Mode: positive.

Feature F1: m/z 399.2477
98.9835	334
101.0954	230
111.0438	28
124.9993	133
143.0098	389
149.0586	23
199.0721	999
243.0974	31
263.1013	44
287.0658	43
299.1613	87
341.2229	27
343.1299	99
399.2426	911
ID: Main product ions: 199.0721 C6H16O5P+, 143.0098 C2H8O5P+, 98.9835 H4O4P+. Likely Tri(butoxyethyl)phosphate, CCCCOCCOP(=O)(OCCOCCCC)OCCOCCCC (C18H39O7P, [M+H]+). Likely class: Organic phosphoric acids and derivatives. Estimated probability 0.88. tR 716 s.
Candidates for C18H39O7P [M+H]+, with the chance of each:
  Tri(butoxyethyl)phosphate, CCCCOCCOP(=O)(OCCOCCCC)OCCOCCCC 88%
  other 12%

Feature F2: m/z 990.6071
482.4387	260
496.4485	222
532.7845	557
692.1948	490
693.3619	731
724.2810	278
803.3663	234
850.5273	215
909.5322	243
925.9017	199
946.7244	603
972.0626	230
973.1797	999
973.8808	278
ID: Tentative composition C58H90NO8P2+. Another ion of the same compound would help confirm this. Some main peaks are unassigned, so the spectrum may be mixed. tR 815 s.

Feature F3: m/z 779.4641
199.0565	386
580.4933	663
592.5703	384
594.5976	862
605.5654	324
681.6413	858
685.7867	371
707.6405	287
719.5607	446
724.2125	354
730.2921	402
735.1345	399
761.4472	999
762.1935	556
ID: Tentative composition C44H68NaO10+. Some main peaks are unassigned, so the spectrum may be mixed. tR 855 s.

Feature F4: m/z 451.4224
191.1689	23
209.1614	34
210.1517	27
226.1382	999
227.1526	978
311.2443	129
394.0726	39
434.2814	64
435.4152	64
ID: Composition C28H55N2O2+; not identified further. This scan alone may not settle the call. Some main peaks are unassigned, so the spectrum may be mixed. tR 879 s.

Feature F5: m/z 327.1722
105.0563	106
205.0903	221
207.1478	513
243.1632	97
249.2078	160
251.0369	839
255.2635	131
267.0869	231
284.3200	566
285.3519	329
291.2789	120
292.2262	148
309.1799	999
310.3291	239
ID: Unassigned. tR 1051 s.

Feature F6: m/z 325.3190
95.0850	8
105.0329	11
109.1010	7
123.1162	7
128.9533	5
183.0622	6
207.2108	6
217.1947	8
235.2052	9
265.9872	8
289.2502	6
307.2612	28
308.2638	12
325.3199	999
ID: Small ions: 123.1162 C9H15+, 109.1010 C8H13+, 95.0850 C7H11+. tR 1083 s.

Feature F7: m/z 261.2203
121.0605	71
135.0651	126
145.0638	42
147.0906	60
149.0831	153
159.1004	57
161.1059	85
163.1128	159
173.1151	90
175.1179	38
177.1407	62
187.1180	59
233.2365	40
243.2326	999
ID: Tentative composition C18H29O+. This scan alone may not settle the call. Some main peaks are unassigned, so the spectrum may be mixed. tR 1097 s.

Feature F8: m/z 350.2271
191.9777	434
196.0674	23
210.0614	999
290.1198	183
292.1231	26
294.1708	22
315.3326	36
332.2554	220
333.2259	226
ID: Tentative composition C18H33NNaO4+. This scan alone may not settle the call. Some main peaks are unassigned, so the spectrum may be mixed. tR 1124 s.

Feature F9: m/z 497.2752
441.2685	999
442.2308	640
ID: Composition C28H43NaO4P+; not identified further. Another ion of the same compound would help confirm this. Some main peaks are unassigned, so the spectrum may be mixed. tR 1172 s.

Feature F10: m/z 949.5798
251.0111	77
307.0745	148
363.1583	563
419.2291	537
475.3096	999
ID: Tentative composition C56H87O8P2+. This scan alone may not settle the call. Estimated probability 0.74. tR 1181 s.
Candidates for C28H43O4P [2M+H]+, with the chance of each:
  bis(2,4-ditert-butylphenyl) hydrogen phosphate, CC(C)(C)c1ccc(OP(=O)(O)Oc2ccc(C(C)(C)C)cc2C(C)(C)C)c(C(C)(C)C)c1 29%
  bis(2,6-ditert-butylphenyl) hydrogen phosphate, CC(C)(C)c1cccc(C(C)(C)C)c1OP(=O)(O)Oc1c(C(C)(C)C)cccc1C(C)(C)C 3%
  other 68%

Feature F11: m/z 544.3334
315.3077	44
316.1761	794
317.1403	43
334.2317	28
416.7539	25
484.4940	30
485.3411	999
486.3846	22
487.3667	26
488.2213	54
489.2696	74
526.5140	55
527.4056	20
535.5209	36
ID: Tentative composition C26H52NNaO7P+. tR 1208 s.

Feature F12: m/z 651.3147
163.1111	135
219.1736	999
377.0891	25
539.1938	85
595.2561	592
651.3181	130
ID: Losses from the precursor: C4H8 to 595.2561. Small ions: 163.1111 C11H15O+. tR 1221 s.

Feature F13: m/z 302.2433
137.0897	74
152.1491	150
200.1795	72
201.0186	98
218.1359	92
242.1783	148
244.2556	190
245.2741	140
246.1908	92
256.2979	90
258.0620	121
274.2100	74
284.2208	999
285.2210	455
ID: Composition C18H33NNaO+; not identified further. Another ion of the same compound would help confirm this. Some main peaks are unassigned, so the spectrum may be mixed. tR 1463 s.

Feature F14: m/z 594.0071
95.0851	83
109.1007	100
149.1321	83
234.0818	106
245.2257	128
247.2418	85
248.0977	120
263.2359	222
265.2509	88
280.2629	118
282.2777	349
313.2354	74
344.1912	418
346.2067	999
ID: Small ions: 149.1321 C11H17+, 109.1007 C8H13+, 95.0851 C7H11+. tR 1503 s.

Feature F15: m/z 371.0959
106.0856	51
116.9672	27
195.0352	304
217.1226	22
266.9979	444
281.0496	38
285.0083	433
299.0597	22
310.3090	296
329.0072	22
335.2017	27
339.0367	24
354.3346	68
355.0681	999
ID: Reads as siloxane background ion. Estimated probability 0.95. tR 1508 s.

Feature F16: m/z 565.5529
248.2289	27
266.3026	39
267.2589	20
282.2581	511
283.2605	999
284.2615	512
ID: Tentative composition C36H71N2O2+. The selected precursor is its M+2 isotope peak. tR 1529 s.

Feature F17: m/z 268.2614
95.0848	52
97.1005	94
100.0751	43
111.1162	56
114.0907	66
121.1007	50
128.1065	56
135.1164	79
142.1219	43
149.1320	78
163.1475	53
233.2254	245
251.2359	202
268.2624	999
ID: Losses from the precursor: NH3 to 251.2359, H2O + NH3 to 233.2254. Tentatively the lipid FA 17:1 amide (C17H33NO, [M+H]+). Estimated probability 0.64. tR 1660 s.

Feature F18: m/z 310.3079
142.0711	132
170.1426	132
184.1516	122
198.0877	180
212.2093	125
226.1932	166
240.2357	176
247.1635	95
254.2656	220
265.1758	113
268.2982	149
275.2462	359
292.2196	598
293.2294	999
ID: Losses from the precursor: C2H2O to 268.2982. Tentative composition C20H40NO+. Some main peaks are unassigned, so the spectrum may be mixed. tR 1717 s.

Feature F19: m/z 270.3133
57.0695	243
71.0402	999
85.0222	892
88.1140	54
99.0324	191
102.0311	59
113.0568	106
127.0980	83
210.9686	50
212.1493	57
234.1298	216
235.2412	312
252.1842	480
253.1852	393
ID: Tentative composition C18H40N+. Some main peaks are unassigned, so the spectrum may be mixed. tR 1733 s.

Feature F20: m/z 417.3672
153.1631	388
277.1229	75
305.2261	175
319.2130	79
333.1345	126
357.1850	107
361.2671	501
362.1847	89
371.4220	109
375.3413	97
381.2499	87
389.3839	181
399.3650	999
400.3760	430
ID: Composition C26H50NaO2+; not identified further. Another ion of the same compound would help confirm this. tR 1787 s.

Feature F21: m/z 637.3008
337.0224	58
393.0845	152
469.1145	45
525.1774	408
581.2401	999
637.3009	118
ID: Losses from the precursor: C4H8 to 581.2401. Tentative formulas, best first: C27H50NaO15+ (100% of fragment height). tR 1829 s.

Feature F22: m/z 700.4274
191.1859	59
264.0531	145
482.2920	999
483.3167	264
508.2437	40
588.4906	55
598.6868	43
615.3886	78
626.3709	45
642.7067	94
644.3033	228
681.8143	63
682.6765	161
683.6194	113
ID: Tentative composition C42H58N3O6+. Another ion of the same compound would help confirm this. Estimated probability 0.57. tR 1847 s.

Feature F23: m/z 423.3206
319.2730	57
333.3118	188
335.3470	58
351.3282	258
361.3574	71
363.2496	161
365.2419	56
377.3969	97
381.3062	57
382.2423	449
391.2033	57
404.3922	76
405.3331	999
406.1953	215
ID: Tentative composition C27H44NaO2+. Another ion of the same compound would help confirm this. Some main peaks are unassigned, so the spectrum may be mixed. tR 1892 s.

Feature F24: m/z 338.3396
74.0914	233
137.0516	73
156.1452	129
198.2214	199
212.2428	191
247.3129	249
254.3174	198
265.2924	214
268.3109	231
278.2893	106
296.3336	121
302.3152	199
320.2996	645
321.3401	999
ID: Tentative composition C22H44NO+. This scan alone may not settle the call. tR 1938 s.

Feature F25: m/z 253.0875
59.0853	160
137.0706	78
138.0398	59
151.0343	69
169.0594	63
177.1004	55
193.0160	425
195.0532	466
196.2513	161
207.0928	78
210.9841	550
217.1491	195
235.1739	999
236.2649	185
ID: Small ions: 169.0594 C7H9N2O3+, 59.0853 C4H11+. tR 2016 s.

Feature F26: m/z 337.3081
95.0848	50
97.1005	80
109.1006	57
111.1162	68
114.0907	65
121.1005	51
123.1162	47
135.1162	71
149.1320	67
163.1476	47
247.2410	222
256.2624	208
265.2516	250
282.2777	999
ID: Small ions: 135.1162 C10H15+, 111.1162 C8H15+, 97.1005 C7H13+. tR 2021 s.

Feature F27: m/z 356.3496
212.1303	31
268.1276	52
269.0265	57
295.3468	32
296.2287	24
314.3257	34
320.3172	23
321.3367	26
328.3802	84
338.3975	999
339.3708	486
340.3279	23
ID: Tentative composition C22H46NO2+. Some main peaks are unassigned, so the spectrum may be mixed. tR 2147 s.

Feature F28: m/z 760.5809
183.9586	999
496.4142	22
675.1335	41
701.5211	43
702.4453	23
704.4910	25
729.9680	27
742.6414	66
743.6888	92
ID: Tentative composition C42H83NO8P+. This scan alone may not settle the call. Some main peaks are unassigned, so the spectrum may be mixed. tR 2162 s.

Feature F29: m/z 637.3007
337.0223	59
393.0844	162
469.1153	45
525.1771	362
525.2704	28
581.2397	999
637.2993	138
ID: Losses from the precursor: C4H8 to 581.2397. Tentatively CC(C)(C)c1ccc(OP2(=O)OCC3(CO2)COP(=O)(Oc2ccc(C(C)(C)C)cc2C(C)(C)C)OC3)c(C(C)(C)C)c1 (C33H50O8P2, [M+H]+). This scan alone may not settle the call. Estimated probability 0.60. tR 2194 s.
Candidates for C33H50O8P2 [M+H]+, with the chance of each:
  CC(C)(C)c1ccc(OP2(=O)OCC3(CO2)COP(=O)(Oc2ccc(C(C)(C)C)cc2C(C)(C)C)OC3)c(C(C)(C)C)c1 60%
  other 40%

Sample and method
Source: Homo sapiens
MS platform: LTQ Orbitrap Velos
Study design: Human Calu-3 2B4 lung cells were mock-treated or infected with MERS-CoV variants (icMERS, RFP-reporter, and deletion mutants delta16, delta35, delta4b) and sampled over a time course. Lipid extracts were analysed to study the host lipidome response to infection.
Sample metadata: material: Calu-3 2B4 cells; method: lipidomics, positive mode; time: 18 hours; treatment: MERS-CoV expressing RFP infection
Study: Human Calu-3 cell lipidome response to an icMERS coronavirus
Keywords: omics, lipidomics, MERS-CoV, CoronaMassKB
